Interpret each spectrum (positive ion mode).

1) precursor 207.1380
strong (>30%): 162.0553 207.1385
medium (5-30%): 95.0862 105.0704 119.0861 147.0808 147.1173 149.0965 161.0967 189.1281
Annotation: Ion formula C13H19O2+; adduct and structure open. It comes off at 9.6 min.
Peaks:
95.0862 = C7H11+
105.0704 = C8H9+
119.0861 = C9H11+ (C4H8O2 lost)
147.0808 = C10H11O+ (C3H8O lost)
147.1173 = C11H15+ (C2H4O2 lost)
149.0965 = C10H13O+ (C3H6O lost)
161.0967 = C11H13O+ (C2H6O lost)
189.1281 = C13H17O+ (H2O lost)
207.1385 = precursor

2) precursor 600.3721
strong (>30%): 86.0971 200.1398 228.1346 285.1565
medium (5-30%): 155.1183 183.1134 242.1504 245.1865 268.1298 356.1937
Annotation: Fragments with one fitting formula: 86.0971 C5H12N+. Often a marker: 86.0971 (leucine or isoleucine immonium); isomers are possible. It comes off at 9.7 min.

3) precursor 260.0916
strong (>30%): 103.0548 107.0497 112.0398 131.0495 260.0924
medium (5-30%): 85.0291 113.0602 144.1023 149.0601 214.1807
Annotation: Tentative composition C14H14NO4+. A better scan would help confirm this. It comes off at 9.7 min.
Peaks:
85.0291 = C4H5O2+
103.0548 = C8H7+
107.0497 = C7H7O+
112.0398 = C5H6NO2+
113.0602 = C6H9O2+
131.0495 = C9H7O+
149.0601 = C9H9O2+
260.0924 = precursor

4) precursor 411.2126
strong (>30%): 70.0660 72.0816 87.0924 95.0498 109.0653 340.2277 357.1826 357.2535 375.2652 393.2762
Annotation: Ion C20H31N2O7+, likely [M+H]+ of C20H30N2O7; structure open. A better scan would help confirm this. It comes off at 9.7 min.
Peaks:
70.0660 = C4H8N+
72.0816 = C4H10N+
87.0924 = C4H11N2+
95.0498 = C6H7O+
109.0653 = C7H9O+
357.1826 = C20H25N2O4+ (3 H2O lost)

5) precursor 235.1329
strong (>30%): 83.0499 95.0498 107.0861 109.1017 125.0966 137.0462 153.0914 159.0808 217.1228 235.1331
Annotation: Mass differences fit H2O to 217.1228. Fragments with one fitting formula: 109.1017 C8H13+, 107.0861 C8H11+, 95.0498 C6H7O+, 83.0499 C5H7O+. It comes off at 9.7 min.

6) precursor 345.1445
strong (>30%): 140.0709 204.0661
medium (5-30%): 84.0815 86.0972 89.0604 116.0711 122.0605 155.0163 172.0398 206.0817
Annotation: Ranked ion formulas (unconfirmed): C18H21N2O5+, score 0.69. The first would be C18H20N2O5 as [M+H]+. If C18H21N2O5+: main product ions: 206.0817 C11H12NO3+, 204.0661 C11H10NO3+, 172.0398 C10H6NO2+, 140.0709 C7H10NO2+, 122.0605 C7H8NO+, 116.0711 C5H10NO2+, 86.0972 C5H12N+, 84.0815 C5H10N+. It comes off at 9.8 min.

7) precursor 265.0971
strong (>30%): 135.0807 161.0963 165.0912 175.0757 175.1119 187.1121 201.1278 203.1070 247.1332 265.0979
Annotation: No confident match or formula. It comes off at 9.8 min.

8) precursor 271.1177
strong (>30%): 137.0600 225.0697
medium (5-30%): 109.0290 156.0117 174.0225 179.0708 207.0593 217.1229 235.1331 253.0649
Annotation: Tentative composition C13H19O6+. A better scan would help confirm this. It comes off at 9.8 min.
Peaks:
109.0290 = C6H5O2+
137.0600 = C8H9O2+
179.0708 = C10H11O3+ (C3H8O3 lost)

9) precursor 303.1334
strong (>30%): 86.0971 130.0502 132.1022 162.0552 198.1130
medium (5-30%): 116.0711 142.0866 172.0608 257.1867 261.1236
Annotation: Tentative composition C16H19N2O4+. A better scan would help confirm this. It comes off at 9.9 min.
Peaks:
86.0971 = C5H12N+
116.0711 = C5H10NO2+
130.0502 = C5H8NO3+
132.1022 = C6H14NO2+
142.0866 = C7H12NO2+
162.0552 = C9H8NO2+
172.0608 = C7H10NO4+
198.1130 = C10H16NO3+
261.1236 = C14H17N2O3+ (C2H2O lost)

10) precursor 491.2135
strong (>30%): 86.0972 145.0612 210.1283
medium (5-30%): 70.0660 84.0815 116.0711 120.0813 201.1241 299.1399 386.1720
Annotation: Fragments with one fitting formula: 145.0612 C5H9N2O3+, 120.0813 C8H10N+, 116.0711 C5H10NO2+, 86.0972 C5H12N+, 84.0815 C5H10N+, 70.0660 C4H8N+. Often a marker: 120.0813 (phenylalanine immonium), 86.0972 (leucine or isoleucine immonium), 84.0815 (lysine or pipecolate immonium); isomers are possible. It comes off at 9.9 min.

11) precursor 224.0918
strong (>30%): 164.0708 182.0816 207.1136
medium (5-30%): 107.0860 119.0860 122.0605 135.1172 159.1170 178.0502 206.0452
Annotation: Ion C11H14NO4+, likely [M+H]+ of C11H13NO4; structure open. It comes off at 9.9 min.
Peaks:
107.0860 = C8H11+
119.0860 = C9H11+
122.0605 = C7H8NO+
164.0708 = C9H10NO2+ (C2H4O2 lost)
178.0502 = C9H8NO3+ (C2H6O lost)
182.0816 = C9H12NO3+ (C2H2O lost)

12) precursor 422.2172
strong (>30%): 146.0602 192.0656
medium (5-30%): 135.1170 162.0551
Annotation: Ranked ion formulas (unconfirmed): C22H32NO7+, score 0.76. If C22H32NO7+: fragment formulas: 192.0656 C10H10NO3+, 162.0551 C9H8NO2+, 135.1170 C10H15+. It comes off at 10.0 min.

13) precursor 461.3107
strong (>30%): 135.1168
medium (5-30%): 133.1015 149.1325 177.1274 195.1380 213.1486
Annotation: Tentative composition C24H45O8+. It comes off at 10.0 min.
Peaks:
133.1015 = C10H13+
135.1168 = C10H15+
149.1325 = C11H17+
177.1274 = C12H17O+
195.1380 = C12H19O2+
213.1486 = C12H21O3+

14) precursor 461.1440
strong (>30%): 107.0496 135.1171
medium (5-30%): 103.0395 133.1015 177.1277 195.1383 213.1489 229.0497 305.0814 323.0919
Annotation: Ranked ion formulas (unconfirmed): C23H25O10+, score 0.86. The first would be C23H24O10 as [M+H]+. If C23H25O10+: assigned ions: 323.0919 C19H15O5+, 229.0497 C13H9O4+, 195.1383 C12H19O2+, 177.1277 C12H17O+, 135.1171 C10H15+, 133.1015 C10H13+, 107.0496 C7H7O+, 103.0395 C4H7O3+. It comes off at 10.0 min.

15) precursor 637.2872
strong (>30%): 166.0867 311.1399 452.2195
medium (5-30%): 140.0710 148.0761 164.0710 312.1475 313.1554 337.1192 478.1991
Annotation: Tentative composition C33H41N4O9+. It comes off at 10.2 min.
Peaks:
140.0710 = C7H10NO2+
148.0761 = C9H10NO+
164.0710 = C9H10NO2+
166.0867 = C9H12NO2+
311.1399 = C18H19N2O3+
312.1475 = C18H20N2O3+•
313.1554 = C18H21N2O3+
337.1192 = C19H17N2O4+
452.2195 = C25H30N3O5+
478.1991 = C26H28N3O6+

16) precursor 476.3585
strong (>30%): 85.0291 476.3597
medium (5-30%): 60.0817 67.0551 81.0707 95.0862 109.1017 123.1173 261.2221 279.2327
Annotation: Tentatively the lipid CAR 18:0;O3 (C25H49NO7, [M+H]+). It comes off at 10.2 min.
Peaks:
60.0817 = C3H10N+
67.0551 = C5H7+
81.0707 = C6H9+
85.0291 = C4H5O2+
95.0862 = C7H11+
109.1017 = C8H13+
123.1173 = C9H15+
261.2221 = C18H29O+
476.3597 = precursor

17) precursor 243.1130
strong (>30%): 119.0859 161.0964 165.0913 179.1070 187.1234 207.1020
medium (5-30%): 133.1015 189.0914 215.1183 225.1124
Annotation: Ion formula C14H15N2O2+; adduct and structure open. Another ion of the same compound would help confirm this. It comes off at 10.3 min.
Peaks:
119.0859 = C9H11+
133.1015 = C10H13+
161.0964 = C11H13O+ (C3H2N2O lost)
165.0913 = C10H13O2+ (C4H2N2 lost)
187.1234 = C12H15N2+ (C2O2 lost)
189.0914 = C12H13O2+ (C2H2N2 lost)
215.1183 = C13H15N2O+ (CO lost)

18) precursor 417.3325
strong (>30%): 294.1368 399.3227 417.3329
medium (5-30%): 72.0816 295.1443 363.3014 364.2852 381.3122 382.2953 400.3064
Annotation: Ion C22H45N2O5+, likely [M+H]+ of C22H44N2O5; structure open. It comes off at 10.3 min.
Peaks:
72.0816 = C4H10N+
363.3014 = C22H39N2O2+ (3 H2O lost)
364.2852 = C22H38NO3+ (2 H2O + NH3 lost)
381.3122 = C22H41N2O3+ (2 H2O lost)
382.2953 = C22H40NO4+ (H2O + NH3 lost)
399.3227 = C22H43N2O4+ (H2O lost)
400.3064 = C22H42NO5+ (NH3 lost)
417.3329 = precursor

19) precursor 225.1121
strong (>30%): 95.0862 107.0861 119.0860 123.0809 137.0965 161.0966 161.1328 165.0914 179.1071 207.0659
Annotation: Ion C12H17O4+, likely [M+H]+ of C12H16O4; structure open. It comes off at 10.4 min.
Peaks:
95.0862 = C7H11+
107.0861 = C8H11+
119.0860 = C9H11+
123.0809 = C8H11O+
137.0965 = C9H13O+ (C3H4O3 lost)
161.0966 = C11H13O+ (CH2O2 + H2O lost)
165.0914 = C10H13O2+ (C2H4O2 lost)
179.1071 = C11H15O2+ (CH2O2 lost)

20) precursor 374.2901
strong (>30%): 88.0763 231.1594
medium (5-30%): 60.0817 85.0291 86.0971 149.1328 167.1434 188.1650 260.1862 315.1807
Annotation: Ion C20H40NO5+, likely [M+H]+ of C20H39NO5; structure open. A better scan would help confirm this. It comes off at 10.5 min.
Peaks:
60.0817 = C3H10N+
85.0291 = C4H5O2+
86.0971 = C5H12N+
88.0763 = C4H10NO+
149.1328 = C11H17+
167.1434 = C11H19O+
188.1650 = C10H22NO2+
231.1594 = C12H23O4+
260.1862 = C13H26NO4+

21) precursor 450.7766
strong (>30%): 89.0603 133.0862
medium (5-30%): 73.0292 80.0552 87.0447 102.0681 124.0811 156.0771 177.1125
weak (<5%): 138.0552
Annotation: Fragments with one fitting formula: 156.0771 C6H10N3O2+, 89.0603 C4H9O2+, 87.0447 C4H7O2+, 73.0292 C3H5O2+. Often a marker: 89.0603 (polyethylene glycol unit); isomers are possible. It comes off at 10.6 min.

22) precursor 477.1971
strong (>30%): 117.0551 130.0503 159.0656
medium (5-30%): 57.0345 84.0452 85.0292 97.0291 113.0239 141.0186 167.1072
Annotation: Tentative composition C21H33O12+. It comes off at 10.6 min.
Peaks:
57.0345 = C3H5O+
85.0292 = C4H5O2+
97.0291 = C5H5O2+
113.0239 = C5H5O3+
117.0551 = C5H9O3+
141.0186 = C6H5O4+
159.0656 = C7H11O4+
167.1072 = C10H15O2+

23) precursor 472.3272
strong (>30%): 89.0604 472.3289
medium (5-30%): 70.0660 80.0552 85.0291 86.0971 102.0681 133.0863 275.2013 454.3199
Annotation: Ion C25H46NO7+, likely [M+H]+ of C25H45NO7; structure open. It comes off at 10.7 min.
Peaks:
70.0660 = C4H8N+
85.0291 = C4H5O2+
86.0971 = C5H12N+
454.3199 = C25H44NO6+ (H2O lost)
472.3289 = precursor

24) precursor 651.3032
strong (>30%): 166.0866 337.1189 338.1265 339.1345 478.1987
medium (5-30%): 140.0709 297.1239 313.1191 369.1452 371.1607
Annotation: Ion C34H43N4O9+, likely [M+H]+ of C34H42N4O9; structure open. Likely class: Tetrapyrroles and derivatives. It comes off at 10.7 min.
Candidates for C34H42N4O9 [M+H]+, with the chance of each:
0.17 COC(=O)C1C(=O)c2c([nH]c(CC3NC(=O)C(C)=C3CCO)c2C)C1c1[nH]c(CC2NC(=O)C(CCO)=C2C)c(C)c1CCC(=O)O (in silico)
0.83 other
Peaks:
140.0709 = C7H10NO2+
166.0866 = C9H12NO2+
297.1239 = C17H17N2O3+
313.1191 = C17H17N2O4+
337.1189 = C19H17N2O4+
338.1265 = C16H20NO7+
339.1345 = C19H19N2O4+
369.1452 = C20H21N2O5+
371.1607 = C20H23N2O5+
478.1987 = C26H28N3O6+

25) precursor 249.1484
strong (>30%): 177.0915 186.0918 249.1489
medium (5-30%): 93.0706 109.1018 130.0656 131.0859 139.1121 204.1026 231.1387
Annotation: Tentative composition C15H21O3+. It comes off at 10.8 min.

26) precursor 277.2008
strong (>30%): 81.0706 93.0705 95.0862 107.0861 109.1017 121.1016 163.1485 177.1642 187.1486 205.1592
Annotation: Ranked ion formulas (unconfirmed): C14H29O5+, score 0.85. The first would be C14H28O5 as [M+H]+. If C14H29O5+: fragment formulas: 205.1592 C14H21O+, 187.1486 C14H19+, 177.1642 C13H21+, 163.1485 C12H19+, 121.1016 C9H13+, 109.1017 C8H13+, 107.0861 C8H11+, 95.0862 C7H11+, 93.0705 C7H9+, 81.0706 C6H9+. It comes off at 10.8 min.

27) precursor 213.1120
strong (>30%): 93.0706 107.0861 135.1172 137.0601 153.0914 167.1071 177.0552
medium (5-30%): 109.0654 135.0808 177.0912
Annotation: Ion C11H17O4+, likely [M+H]+ of C11H16O4; structure open. It comes off at 10.8 min.
Peaks:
93.0706 = C7H9+
107.0861 = C8H11+
109.0654 = C7H9O+
135.0808 = C9H11O+ (C2H6O3 lost)
135.1172 = C10H15+ (CH2O4 lost)
137.0601 = C8H9O2+ (C3H8O2 lost)
153.0914 = C9H13O2+ (C2H4O2 lost)
167.1071 = C10H15O2+ (CH2O2 lost)
177.0912 = C11H13O2+ (2 H2O lost)

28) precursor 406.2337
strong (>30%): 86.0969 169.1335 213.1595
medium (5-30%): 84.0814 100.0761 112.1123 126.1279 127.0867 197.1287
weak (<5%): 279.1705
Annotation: Ion C21H32N3O5+, likely [M+H]+ of C21H31N3O5; structure open. It comes off at 10.9 min.
Peaks:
84.0814 = C5H10N+
86.0969 = C5H12N+
100.0761 = C5H10NO+
112.1123 = C7H14N+
126.1279 = C8H16N+
127.0867 = C6H11N2O+
169.1335 = C9H17N2O+
197.1287 = C10H17N2O2+
279.1705 = C15H23N2O3+

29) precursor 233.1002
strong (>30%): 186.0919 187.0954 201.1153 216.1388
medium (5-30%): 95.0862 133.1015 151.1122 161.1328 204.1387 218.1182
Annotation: Ion formula C13H14NO3+; adduct and structure open. What was isolated is the M+1 isotope of that ion. It comes off at 11.0 min.

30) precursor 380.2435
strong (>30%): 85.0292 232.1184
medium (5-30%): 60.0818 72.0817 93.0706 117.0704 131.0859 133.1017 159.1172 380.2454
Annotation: Tentatively the lipid CAR 14:4;O (C21H33NO5, [M+H]+). It comes off at 11.1 min.
Peaks:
60.0818 = C3H10N+
72.0817 = C4H10N+
85.0292 = C4H5O2+
93.0706 = C7H9+
117.0704 = C9H9+
131.0859 = C10H11+
133.1017 = C10H13+
159.1172 = C12H15+
232.1184 = C10H18NO5+
380.2454 = precursor

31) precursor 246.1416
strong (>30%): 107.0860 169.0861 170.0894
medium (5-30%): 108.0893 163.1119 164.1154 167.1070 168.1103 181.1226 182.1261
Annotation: Ion formula C12H21O5+; adduct and structure open. What was isolated is the M+1 isotope of that ion. It comes off at 11.1 min.

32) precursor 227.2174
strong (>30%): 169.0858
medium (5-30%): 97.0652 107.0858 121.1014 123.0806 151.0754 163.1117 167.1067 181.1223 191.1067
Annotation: Unknown. It comes off at 11.2 min.

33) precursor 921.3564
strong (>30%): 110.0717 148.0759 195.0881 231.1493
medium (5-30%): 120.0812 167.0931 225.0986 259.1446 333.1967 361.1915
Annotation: Ion C42H53N10O12S+, likely [M+H]+ of C42H52N10O12S; structure open. Likely class: Carboxylic acids and derivatives. It comes off at 11.2 min.
Peaks:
110.0717 = C5H8N3+
120.0812 = C8H10N+
148.0759 = C9H10NO+
231.1493 = C14H19N2O+
259.1446 = C15H19N2O2+

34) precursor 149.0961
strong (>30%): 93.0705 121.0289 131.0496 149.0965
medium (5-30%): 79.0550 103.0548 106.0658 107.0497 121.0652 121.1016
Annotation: Ion formula C10H13O+; adduct and structure open. May be an in-source fragment. It comes off at 11.2 min.
Peaks:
79.0550 = C6H7+ (C4H6O lost)
93.0705 = C7H9+ (C3H4O lost)
103.0548 = C8H7+ (C2H6O lost)
107.0497 = C7H7O+ (C3H6 lost)
121.0652 = C8H9O+ (C2H4 lost)
121.1016 = C9H13+ (CO lost)
149.0965 = precursor

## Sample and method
Species: Mus musculus
Instrument: Q-Exactive
Study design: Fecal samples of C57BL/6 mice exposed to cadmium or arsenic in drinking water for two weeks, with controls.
Run details: strain: C57BL/6; method: nanoLC Q-Exactive positive DDA; time: 2 weeks exposure; medium: drinking water; material: feces
Study: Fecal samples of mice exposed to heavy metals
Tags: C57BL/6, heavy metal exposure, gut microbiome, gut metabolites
